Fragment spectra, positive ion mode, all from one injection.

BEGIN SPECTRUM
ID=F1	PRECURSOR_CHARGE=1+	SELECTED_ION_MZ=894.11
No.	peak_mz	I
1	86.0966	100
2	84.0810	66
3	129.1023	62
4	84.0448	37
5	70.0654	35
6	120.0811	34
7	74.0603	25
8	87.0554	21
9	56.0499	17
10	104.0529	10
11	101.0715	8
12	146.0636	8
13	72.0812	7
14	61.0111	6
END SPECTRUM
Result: By mass alone: 129.1023 C6H13N2O+, 120.0811 C8H10N+, 101.0715 C4H9N2O+, 87.0554 C3H7N2O+, 86.0966 C5H12N+, 84.0810 C5H10N+, 84.0448 C4H6NO+, 74.0603 C3H8NO+, 72.0812 C4H10N+, 70.0654 C4H8N+, 56.0499 C3H6N+. Often a marker: 120.0811 (phenylalanine immonium), 86.0966 (leucine or isoleucine immonium), 84.0810 (lysine or pipecolate immonium); isomers are possible. Retention 9.8 min.

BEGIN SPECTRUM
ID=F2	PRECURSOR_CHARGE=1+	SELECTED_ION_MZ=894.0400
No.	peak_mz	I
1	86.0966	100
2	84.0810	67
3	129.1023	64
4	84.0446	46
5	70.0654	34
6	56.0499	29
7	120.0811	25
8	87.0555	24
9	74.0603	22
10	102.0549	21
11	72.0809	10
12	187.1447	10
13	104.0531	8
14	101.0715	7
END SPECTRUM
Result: By mass alone: 129.1023 C6H13N2O+, 120.0811 C8H10N+, 102.0549 C4H8NO2+, 101.0715 C4H9N2O+, 87.0555 C3H7N2O+, 86.0966 C5H12N+, 84.0810 C5H10N+, 84.0446 C4H6NO+, 74.0603 C3H8NO+, 72.0809 C4H10N+, 70.0654 C4H8N+, 56.0499 C3H6N+. Often a marker: 120.0811 (phenylalanine immonium), 86.0966 (leucine or isoleucine immonium), 84.0810 (lysine or pipecolate immonium); isomers are possible. Retention 9.8 min.

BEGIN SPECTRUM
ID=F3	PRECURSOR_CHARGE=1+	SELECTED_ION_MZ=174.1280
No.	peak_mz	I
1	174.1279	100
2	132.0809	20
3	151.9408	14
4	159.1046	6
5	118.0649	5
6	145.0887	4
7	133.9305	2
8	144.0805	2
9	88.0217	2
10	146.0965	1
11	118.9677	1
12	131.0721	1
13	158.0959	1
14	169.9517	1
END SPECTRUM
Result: By mass alone: 158.0959 C11H12N+, 146.0965 C10H12N+, 144.0805 C10H10N+, 132.0809 C9H10N+, 118.0649 C8H8N+. Retention 10.3 min.

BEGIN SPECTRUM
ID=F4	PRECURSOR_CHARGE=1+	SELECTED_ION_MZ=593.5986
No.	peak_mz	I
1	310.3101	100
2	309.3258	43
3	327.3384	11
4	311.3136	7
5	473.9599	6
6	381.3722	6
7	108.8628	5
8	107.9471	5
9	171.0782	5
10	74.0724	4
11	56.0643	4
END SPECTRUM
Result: No annotation. Retention 14.1 min.

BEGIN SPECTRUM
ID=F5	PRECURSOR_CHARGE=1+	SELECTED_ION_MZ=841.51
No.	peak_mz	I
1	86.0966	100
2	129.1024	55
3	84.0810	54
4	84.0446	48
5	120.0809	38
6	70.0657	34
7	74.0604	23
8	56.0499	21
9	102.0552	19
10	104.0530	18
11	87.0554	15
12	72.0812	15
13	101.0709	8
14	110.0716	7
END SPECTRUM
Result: By mass alone: 129.1024 C6H13N2O+, 120.0809 C8H10N+, 102.0552 C4H8NO2+, 101.0709 C4H9N2O+, 87.0554 C3H7N2O+, 86.0966 C5H12N+, 84.0810 C5H10N+, 84.0446 C4H6NO+, 74.0604 C3H8NO+, 72.0812 C4H10N+, 70.0657 C4H8N+, 56.0499 C3H6N+. Often a marker: 120.0809 (phenylalanine immonium), 86.0966 (leucine or isoleucine immonium), 84.0810 (lysine or pipecolate immonium); isomers are possible. Retention 15.6 min.

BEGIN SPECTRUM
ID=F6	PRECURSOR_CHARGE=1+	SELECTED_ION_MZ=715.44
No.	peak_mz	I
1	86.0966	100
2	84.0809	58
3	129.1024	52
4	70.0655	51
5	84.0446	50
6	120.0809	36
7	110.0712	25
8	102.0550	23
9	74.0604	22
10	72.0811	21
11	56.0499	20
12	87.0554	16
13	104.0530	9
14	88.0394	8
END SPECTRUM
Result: By mass alone: 129.1024 C6H13N2O+, 120.0809 C8H10N+, 110.0712 C5H8N3+, 102.0550 C4H8NO2+, 88.0394 C3H6NO2+, 87.0554 C3H7N2O+, 86.0966 C5H12N+, 84.0809 C5H10N+, 84.0446 C4H6NO+, 74.0604 C3H8NO+, 72.0811 C4H10N+, 70.0655 C4H8N+, 56.0499 C3H6N+. Often a marker: 120.0809 (phenylalanine immonium), 110.0712 (histidine immonium), 86.0966 (leucine or isoleucine immonium); isomers are possible. Retention 15.7 min.

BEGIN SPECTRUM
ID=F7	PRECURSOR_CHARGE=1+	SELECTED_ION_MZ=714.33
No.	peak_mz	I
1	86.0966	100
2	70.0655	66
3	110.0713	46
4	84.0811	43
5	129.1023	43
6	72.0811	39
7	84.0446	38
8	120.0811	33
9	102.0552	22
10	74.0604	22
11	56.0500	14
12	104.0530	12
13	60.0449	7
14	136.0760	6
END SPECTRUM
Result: By mass alone: 136.0760 C8H10NO+, 129.1023 C6H13N2O+, 120.0811 C8H10N+, 110.0713 C5H8N3+, 102.0552 C4H8NO2+, 86.0966 C5H12N+, 84.0811 C5H10N+, 84.0446 C4H6NO+, 74.0604 C3H8NO+, 72.0811 C4H10N+, 70.0655 C4H8N+, 60.0449 C2H6NO+, 56.0500 C3H6N+. Often a marker: 120.0811 (phenylalanine immonium), 110.0713 (histidine immonium), 86.0966 (leucine or isoleucine immonium); isomers are possible. Retention 15.7 min.

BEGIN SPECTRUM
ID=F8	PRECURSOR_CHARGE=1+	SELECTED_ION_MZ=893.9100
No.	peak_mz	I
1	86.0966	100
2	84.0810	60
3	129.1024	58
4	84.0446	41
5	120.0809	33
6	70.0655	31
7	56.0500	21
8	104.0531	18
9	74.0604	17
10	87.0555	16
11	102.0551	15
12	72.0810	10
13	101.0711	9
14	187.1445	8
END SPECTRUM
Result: By mass alone: 129.1024 C6H13N2O+, 120.0809 C8H10N+, 102.0551 C4H8NO2+, 101.0711 C4H9N2O+, 87.0555 C3H7N2O+, 86.0966 C5H12N+, 84.0810 C5H10N+, 84.0446 C4H6NO+, 74.0604 C3H8NO+, 72.0810 C4H10N+, 70.0655 C4H8N+, 56.0500 C3H6N+. Often a marker: 120.0809 (phenylalanine immonium), 86.0966 (leucine or isoleucine immonium), 84.0810 (lysine or pipecolate immonium); isomers are possible. Retention 15.7 min.

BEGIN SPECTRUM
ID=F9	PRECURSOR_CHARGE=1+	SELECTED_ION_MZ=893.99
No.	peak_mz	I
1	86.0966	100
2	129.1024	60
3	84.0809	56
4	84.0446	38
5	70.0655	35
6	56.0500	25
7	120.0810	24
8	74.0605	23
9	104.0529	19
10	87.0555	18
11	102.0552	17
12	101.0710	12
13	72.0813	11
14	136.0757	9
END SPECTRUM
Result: By mass alone: 129.1024 C6H13N2O+, 120.0810 C8H10N+, 102.0552 C4H8NO2+, 101.0710 C4H9N2O+, 87.0555 C3H7N2O+, 86.0966 C5H12N+, 84.0809 C5H10N+, 84.0446 C4H6NO+, 74.0605 C3H8NO+, 72.0813 C4H10N+, 70.0655 C4H8N+, 56.0500 C3H6N+. Often a marker: 120.0810 (phenylalanine immonium), 86.0966 (leucine or isoleucine immonium), 84.0809 (lysine or pipecolate immonium); isomers are possible. Retention 15.7 min.

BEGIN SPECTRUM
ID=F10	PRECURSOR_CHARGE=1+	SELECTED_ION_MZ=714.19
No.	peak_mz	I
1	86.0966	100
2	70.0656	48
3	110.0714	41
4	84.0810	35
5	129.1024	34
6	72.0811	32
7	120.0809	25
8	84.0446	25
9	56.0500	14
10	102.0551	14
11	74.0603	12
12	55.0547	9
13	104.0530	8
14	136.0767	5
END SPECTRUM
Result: By mass alone: 129.1024 C6H13N2O+, 120.0809 C8H10N+, 110.0714 C5H8N3+, 102.0551 C4H8NO2+, 86.0966 C5H12N+, 84.0810 C5H10N+, 84.0446 C4H6NO+, 74.0603 C3H8NO+, 72.0811 C4H10N+, 70.0656 C4H8N+, 56.0500 C3H6N+, 55.0547 C4H7+. Often a marker: 120.0809 (phenylalanine immonium), 110.0714 (histidine immonium), 86.0966 (leucine or isoleucine immonium); isomers are possible. Retention 15.7 min.

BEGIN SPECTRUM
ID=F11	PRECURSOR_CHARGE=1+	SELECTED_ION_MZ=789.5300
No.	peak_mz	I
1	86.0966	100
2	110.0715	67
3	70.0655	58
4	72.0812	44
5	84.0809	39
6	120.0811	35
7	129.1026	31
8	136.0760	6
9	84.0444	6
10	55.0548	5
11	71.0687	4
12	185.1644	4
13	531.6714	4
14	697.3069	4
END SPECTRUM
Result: By mass alone: 136.0760 C8H10NO+, 129.1026 C6H13N2O+, 120.0811 C8H10N+, 110.0715 C5H8N3+, 86.0966 C5H12N+, 84.0809 C5H10N+, 84.0444 C4H6NO+, 72.0812 C4H10N+, 70.0655 C4H8N+. Often a marker: 120.0811 (phenylalanine immonium), 110.0715 (histidine immonium), 86.0966 (leucine or isoleucine immonium); isomers are possible. Retention 15.7 min.

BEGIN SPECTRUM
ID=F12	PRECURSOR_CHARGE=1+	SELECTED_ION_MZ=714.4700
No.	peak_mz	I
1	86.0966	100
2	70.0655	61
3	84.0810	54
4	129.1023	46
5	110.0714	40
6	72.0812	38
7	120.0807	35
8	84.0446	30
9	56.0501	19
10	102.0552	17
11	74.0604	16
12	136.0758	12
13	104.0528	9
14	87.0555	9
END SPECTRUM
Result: By mass alone: 136.0758 C8H10NO+, 129.1023 C6H13N2O+, 120.0807 C8H10N+, 110.0714 C5H8N3+, 102.0552 C4H8NO2+, 87.0555 C3H7N2O+, 86.0966 C5H12N+, 84.0810 C5H10N+, 84.0446 C4H6NO+, 74.0604 C3H8NO+, 72.0812 C4H10N+, 70.0655 C4H8N+, 56.0501 C3H6N+. Often a marker: 120.0807 (phenylalanine immonium), 110.0714 (histidine immonium), 86.0966 (leucine or isoleucine immonium); isomers are possible. Retention 15.7 min.

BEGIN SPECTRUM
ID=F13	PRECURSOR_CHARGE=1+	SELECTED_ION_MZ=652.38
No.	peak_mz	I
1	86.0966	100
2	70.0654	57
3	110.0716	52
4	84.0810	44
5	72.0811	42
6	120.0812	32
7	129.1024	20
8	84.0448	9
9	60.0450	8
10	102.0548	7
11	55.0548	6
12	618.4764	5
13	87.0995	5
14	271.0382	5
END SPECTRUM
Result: By mass alone: 129.1024 C6H13N2O+, 120.0812 C8H10N+, 102.0548 C4H8NO2+, 86.0966 C5H12N+, 84.0810 C5H10N+, 84.0448 C4H6NO+, 72.0811 C4H10N+, 70.0654 C4H8N+, 60.0450 C2H6NO+, 55.0548 C4H7+. Often a marker: 120.0812 (phenylalanine immonium), 86.0966 (leucine or isoleucine immonium), 84.0810 (lysine or pipecolate immonium); isomers are possible. Retention 15.7 min.

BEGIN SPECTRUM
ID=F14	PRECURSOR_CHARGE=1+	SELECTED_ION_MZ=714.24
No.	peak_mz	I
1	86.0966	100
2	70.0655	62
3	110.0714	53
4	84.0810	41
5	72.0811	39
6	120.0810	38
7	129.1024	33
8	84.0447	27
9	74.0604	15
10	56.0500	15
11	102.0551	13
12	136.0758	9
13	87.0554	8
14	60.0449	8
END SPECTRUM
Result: By mass alone: 136.0758 C8H10NO+, 129.1024 C6H13N2O+, 120.0810 C8H10N+, 110.0714 C5H8N3+, 102.0551 C4H8NO2+, 87.0554 C3H7N2O+, 86.0966 C5H12N+, 84.0810 C5H10N+, 84.0447 C4H6NO+, 74.0604 C3H8NO+, 72.0811 C4H10N+, 70.0655 C4H8N+, 60.0449 C2H6NO+, 56.0500 C3H6N+. Often a marker: 120.0810 (phenylalanine immonium), 110.0714 (histidine immonium), 86.0966 (leucine or isoleucine immonium); isomers are possible. Retention 15.7 min.

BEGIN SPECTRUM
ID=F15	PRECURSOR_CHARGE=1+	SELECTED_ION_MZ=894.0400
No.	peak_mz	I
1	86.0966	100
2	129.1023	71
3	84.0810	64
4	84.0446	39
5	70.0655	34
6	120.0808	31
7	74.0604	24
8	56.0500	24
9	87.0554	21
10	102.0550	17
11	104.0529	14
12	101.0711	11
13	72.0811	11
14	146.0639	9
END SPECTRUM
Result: By mass alone: 129.1023 C6H13N2O+, 120.0808 C8H10N+, 102.0550 C4H8NO2+, 101.0711 C4H9N2O+, 87.0554 C3H7N2O+, 86.0966 C5H12N+, 84.0810 C5H10N+, 84.0446 C4H6NO+, 74.0604 C3H8NO+, 72.0811 C4H10N+, 70.0655 C4H8N+, 56.0500 C3H6N+. Often a marker: 120.0808 (phenylalanine immonium), 86.0966 (leucine or isoleucine immonium), 84.0810 (lysine or pipecolate immonium); isomers are possible. Retention 15.7 min.

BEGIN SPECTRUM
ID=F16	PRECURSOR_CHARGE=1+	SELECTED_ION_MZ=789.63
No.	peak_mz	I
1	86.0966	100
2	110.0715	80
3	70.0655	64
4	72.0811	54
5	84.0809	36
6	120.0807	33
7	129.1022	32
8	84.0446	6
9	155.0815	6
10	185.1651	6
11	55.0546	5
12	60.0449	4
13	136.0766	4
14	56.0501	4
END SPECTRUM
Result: By mass alone: 155.0815 C7H11N2O2+, 120.0807 C8H10N+, 110.0715 C5H8N3+, 86.0966 C5H12N+, 84.0809 C5H10N+, 84.0446 C4H6NO+, 72.0811 C4H10N+, 70.0655 C4H8N+, 55.0546 C4H7+. Often a marker: 120.0807 (phenylalanine immonium), 110.0715 (histidine immonium), 86.0966 (leucine or isoleucine immonium); isomers are possible. Retention 15.7 min.

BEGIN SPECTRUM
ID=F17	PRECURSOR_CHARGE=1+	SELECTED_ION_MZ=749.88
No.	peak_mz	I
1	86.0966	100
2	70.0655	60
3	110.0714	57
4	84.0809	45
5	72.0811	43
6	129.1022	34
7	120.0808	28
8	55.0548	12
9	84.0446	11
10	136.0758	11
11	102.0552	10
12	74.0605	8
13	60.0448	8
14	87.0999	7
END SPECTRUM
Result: By mass alone: 136.0758 C8H10NO+, 129.1022 C6H13N2O+, 120.0808 C8H10N+, 110.0714 C5H8N3+, 102.0552 C4H8NO2+, 86.0966 C5H12N+, 84.0809 C5H10N+, 84.0446 C4H6NO+, 74.0605 C3H8NO+, 72.0811 C4H10N+, 70.0655 C4H8N+, 60.0448 C2H6NO+, 55.0548 C4H7+. Often a marker: 120.0808 (phenylalanine immonium), 110.0714 (histidine immonium), 86.0966 (leucine or isoleucine immonium); isomers are possible. Retention 15.8 min.

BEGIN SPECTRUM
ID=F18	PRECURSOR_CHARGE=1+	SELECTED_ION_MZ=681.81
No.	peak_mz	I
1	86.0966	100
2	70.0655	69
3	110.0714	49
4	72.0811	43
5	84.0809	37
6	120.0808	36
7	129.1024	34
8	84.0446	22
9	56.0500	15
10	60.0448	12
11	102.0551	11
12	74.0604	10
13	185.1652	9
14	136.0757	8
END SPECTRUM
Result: By mass alone: 136.0757 C8H10NO+, 129.1024 C6H13N2O+, 120.0808 C8H10N+, 110.0714 C5H8N3+, 102.0551 C4H8NO2+, 86.0966 C5H12N+, 84.0809 C5H10N+, 84.0446 C4H6NO+, 74.0604 C3H8NO+, 72.0811 C4H10N+, 70.0655 C4H8N+, 60.0448 C2H6NO+, 56.0500 C3H6N+. Often a marker: 120.0808 (phenylalanine immonium), 110.0714 (histidine immonium), 86.0966 (leucine or isoleucine immonium); isomers are possible. Retention 15.8 min.

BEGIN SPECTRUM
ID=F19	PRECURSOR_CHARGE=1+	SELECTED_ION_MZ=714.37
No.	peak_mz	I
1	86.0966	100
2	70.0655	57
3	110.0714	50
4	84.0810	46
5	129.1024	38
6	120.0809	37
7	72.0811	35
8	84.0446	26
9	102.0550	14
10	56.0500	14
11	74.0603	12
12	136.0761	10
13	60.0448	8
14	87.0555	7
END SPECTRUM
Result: By mass alone: 136.0761 C8H10NO+, 129.1024 C6H13N2O+, 120.0809 C8H10N+, 110.0714 C5H8N3+, 102.0550 C4H8NO2+, 87.0555 C3H7N2O+, 86.0966 C5H12N+, 84.0810 C5H10N+, 84.0446 C4H6NO+, 74.0603 C3H8NO+, 72.0811 C4H10N+, 70.0655 C4H8N+, 60.0448 C2H6NO+, 56.0500 C3H6N+. Often a marker: 120.0809 (phenylalanine immonium), 110.0714 (histidine immonium), 86.0966 (leucine or isoleucine immonium); isomers are possible. Retention 15.8 min.

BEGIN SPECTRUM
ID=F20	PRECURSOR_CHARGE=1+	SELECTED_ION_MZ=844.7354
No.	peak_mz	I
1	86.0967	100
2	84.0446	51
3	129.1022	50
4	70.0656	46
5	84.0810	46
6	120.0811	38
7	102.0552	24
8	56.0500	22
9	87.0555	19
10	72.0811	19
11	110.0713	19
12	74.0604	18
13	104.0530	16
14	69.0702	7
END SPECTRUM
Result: By mass alone: 120.0811 C8H10N+, 110.0713 C5H8N3+, 102.0552 C4H8NO2+, 87.0555 C3H7N2O+, 86.0967 C5H12N+, 84.0810 C5H10N+, 84.0446 C4H6NO+, 74.0604 C3H8NO+, 72.0811 C4H10N+, 70.0656 C4H8N+, 69.0702 C5H9+, 56.0500 C3H6N+. Often a marker: 120.0811 (phenylalanine immonium), 110.0713 (histidine immonium), 86.0967 (leucine or isoleucine immonium); isomers are possible. Retention 15.8 min.

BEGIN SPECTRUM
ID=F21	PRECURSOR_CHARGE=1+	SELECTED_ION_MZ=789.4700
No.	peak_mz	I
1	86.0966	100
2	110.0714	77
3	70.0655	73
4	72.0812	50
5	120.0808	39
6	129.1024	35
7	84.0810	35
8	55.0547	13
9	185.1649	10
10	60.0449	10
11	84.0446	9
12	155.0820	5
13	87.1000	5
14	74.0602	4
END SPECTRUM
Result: By mass alone: 129.1024 C6H13N2O+, 120.0808 C8H10N+, 110.0714 C5H8N3+, 86.0966 C5H12N+, 84.0810 C5H10N+, 84.0446 C4H6NO+, 72.0812 C4H10N+, 70.0655 C4H8N+, 60.0449 C2H6NO+, 55.0547 C4H7+. Often a marker: 120.0808 (phenylalanine immonium), 110.0714 (histidine immonium), 86.0966 (leucine or isoleucine immonium); isomers are possible. Retention 15.8 min.

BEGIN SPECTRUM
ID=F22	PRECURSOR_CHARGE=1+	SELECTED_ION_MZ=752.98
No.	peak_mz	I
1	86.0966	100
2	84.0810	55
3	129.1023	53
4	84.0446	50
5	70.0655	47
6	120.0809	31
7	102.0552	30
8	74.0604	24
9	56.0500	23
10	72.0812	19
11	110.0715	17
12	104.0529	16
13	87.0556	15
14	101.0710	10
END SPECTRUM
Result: By mass alone: 129.1023 C6H13N2O+, 120.0809 C8H10N+, 110.0715 C5H8N3+, 102.0552 C4H8NO2+, 101.0710 C4H9N2O+, 87.0556 C3H7N2O+, 86.0966 C5H12N+, 84.0810 C5H10N+, 84.0446 C4H6NO+, 74.0604 C3H8NO+, 72.0812 C4H10N+, 70.0655 C4H8N+, 56.0500 C3H6N+. Often a marker: 120.0809 (phenylalanine immonium), 110.0715 (histidine immonium), 86.0966 (leucine or isoleucine immonium); isomers are possible. Retention 15.8 min.

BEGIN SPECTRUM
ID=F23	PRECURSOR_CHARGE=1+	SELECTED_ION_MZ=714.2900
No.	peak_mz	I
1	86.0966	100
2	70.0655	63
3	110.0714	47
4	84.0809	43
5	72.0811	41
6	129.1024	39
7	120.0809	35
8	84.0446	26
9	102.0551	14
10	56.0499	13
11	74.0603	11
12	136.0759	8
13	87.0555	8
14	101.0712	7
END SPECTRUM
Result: By mass alone: 136.0759 C8H10NO+, 129.1024 C6H13N2O+, 120.0809 C8H10N+, 110.0714 C5H8N3+, 102.0551 C4H8NO2+, 101.0712 C4H9N2O+, 87.0555 C3H7N2O+, 86.0966 C5H12N+, 84.0809 C5H10N+, 84.0446 C4H6NO+, 74.0603 C3H8NO+, 72.0811 C4H10N+, 70.0655 C4H8N+, 56.0499 C3H6N+. Often a marker: 120.0809 (phenylalanine immonium), 110.0714 (histidine immonium), 86.0966 (leucine or isoleucine immonium); isomers are possible. Retention 15.8 min.

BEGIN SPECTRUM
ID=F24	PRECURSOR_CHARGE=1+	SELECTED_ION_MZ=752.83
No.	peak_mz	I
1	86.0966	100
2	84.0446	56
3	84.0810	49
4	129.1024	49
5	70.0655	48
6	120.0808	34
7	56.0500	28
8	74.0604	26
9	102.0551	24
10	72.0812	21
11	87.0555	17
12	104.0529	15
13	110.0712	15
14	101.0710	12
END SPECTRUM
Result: By mass alone: 129.1024 C6H13N2O+, 120.0808 C8H10N+, 110.0712 C5H8N3+, 102.0551 C4H8NO2+, 101.0710 C4H9N2O+, 87.0555 C3H7N2O+, 86.0966 C5H12N+, 84.0810 C5H10N+, 84.0446 C4H6NO+, 74.0604 C3H8NO+, 72.0812 C4H10N+, 70.0655 C4H8N+, 56.0500 C3H6N+. Often a marker: 120.0808 (phenylalanine immonium), 86.0966 (leucine or isoleucine immonium), 84.0810 (lysine or pipecolate immonium); isomers are possible. Retention 15.8 min.

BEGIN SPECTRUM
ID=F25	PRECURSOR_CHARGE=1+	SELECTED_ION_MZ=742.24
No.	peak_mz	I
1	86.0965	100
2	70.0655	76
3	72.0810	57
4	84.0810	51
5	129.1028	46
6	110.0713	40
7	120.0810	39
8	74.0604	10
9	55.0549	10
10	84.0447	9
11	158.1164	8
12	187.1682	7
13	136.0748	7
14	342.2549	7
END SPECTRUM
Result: By mass alone: 129.1028 C6H13N2O+, 120.0810 C8H10N+, 110.0713 C5H8N3+, 86.0965 C5H12N+, 84.0810 C5H10N+, 84.0447 C4H6NO+, 74.0604 C3H8NO+, 72.0810 C4H10N+, 70.0655 C4H8N+, 55.0549 C4H7+. Often a marker: 120.0810 (phenylalanine immonium), 110.0713 (histidine immonium), 86.0965 (leucine or isoleucine immonium); isomers are possible. Retention 15.8 min.

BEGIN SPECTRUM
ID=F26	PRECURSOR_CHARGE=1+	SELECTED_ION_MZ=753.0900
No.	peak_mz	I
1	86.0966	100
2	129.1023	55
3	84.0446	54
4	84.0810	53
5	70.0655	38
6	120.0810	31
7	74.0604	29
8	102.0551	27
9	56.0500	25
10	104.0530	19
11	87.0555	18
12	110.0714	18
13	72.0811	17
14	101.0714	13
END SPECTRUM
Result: By mass alone: 129.1023 C6H13N2O+, 120.0810 C8H10N+, 110.0714 C5H8N3+, 102.0551 C4H8NO2+, 101.0714 C4H9N2O+, 87.0555 C3H7N2O+, 86.0966 C5H12N+, 84.0810 C5H10N+, 84.0446 C4H6NO+, 74.0604 C3H8NO+, 72.0811 C4H10N+, 70.0655 C4H8N+, 56.0500 C3H6N+. Often a marker: 120.0810 (phenylalanine immonium), 110.0714 (histidine immonium), 86.0966 (leucine or isoleucine immonium); isomers are possible. Retention 15.9 min.

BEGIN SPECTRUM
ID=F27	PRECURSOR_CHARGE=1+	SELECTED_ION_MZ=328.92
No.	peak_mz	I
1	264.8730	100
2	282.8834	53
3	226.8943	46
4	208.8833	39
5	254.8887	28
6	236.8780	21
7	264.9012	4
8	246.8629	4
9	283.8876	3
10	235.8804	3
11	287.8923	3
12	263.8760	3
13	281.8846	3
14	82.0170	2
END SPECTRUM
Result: Reads as inorganic or metal-containing ion. Retention 15.9 min.

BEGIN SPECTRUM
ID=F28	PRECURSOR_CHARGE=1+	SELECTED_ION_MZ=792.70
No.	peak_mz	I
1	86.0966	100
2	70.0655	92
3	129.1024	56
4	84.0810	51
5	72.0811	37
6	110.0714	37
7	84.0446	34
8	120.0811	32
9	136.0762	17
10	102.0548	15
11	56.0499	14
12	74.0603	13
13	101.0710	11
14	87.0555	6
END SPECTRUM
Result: By mass alone: 136.0762 C8H10NO+, 129.1024 C6H13N2O+, 120.0811 C8H10N+, 110.0714 C5H8N3+, 102.0548 C4H8NO2+, 101.0710 C4H9N2O+, 87.0555 C3H7N2O+, 86.0966 C5H12N+, 84.0810 C5H10N+, 84.0446 C4H6NO+, 74.0603 C3H8NO+, 72.0811 C4H10N+, 70.0655 C4H8N+, 56.0499 C3H6N+. Often a marker: 136.0762 (tyrosine immonium), 120.0811 (phenylalanine immonium), 110.0714 (histidine immonium); isomers are possible. Retention 15.9 min.

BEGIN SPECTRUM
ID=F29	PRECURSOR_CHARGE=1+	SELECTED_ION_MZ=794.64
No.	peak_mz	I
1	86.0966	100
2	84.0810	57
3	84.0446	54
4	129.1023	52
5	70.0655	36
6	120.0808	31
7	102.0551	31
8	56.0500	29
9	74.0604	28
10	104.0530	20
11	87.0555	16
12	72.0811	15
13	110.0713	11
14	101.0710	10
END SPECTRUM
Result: By mass alone: 129.1023 C6H13N2O+, 120.0808 C8H10N+, 110.0713 C5H8N3+, 102.0551 C4H8NO2+, 101.0710 C4H9N2O+, 87.0555 C3H7N2O+, 86.0966 C5H12N+, 84.0810 C5H10N+, 84.0446 C4H6NO+, 74.0604 C3H8NO+, 72.0811 C4H10N+, 70.0655 C4H8N+, 56.0500 C3H6N+. Often a marker: 120.0808 (phenylalanine immonium), 86.0966 (leucine or isoleucine immonium), 84.0810 (lysine or pipecolate immonium); isomers are possible. Retention 15.9 min.

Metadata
Instrument: Q Exactive
Method: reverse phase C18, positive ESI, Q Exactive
Run type: blank
Title: ABX 3D Mouse Plates 1-16
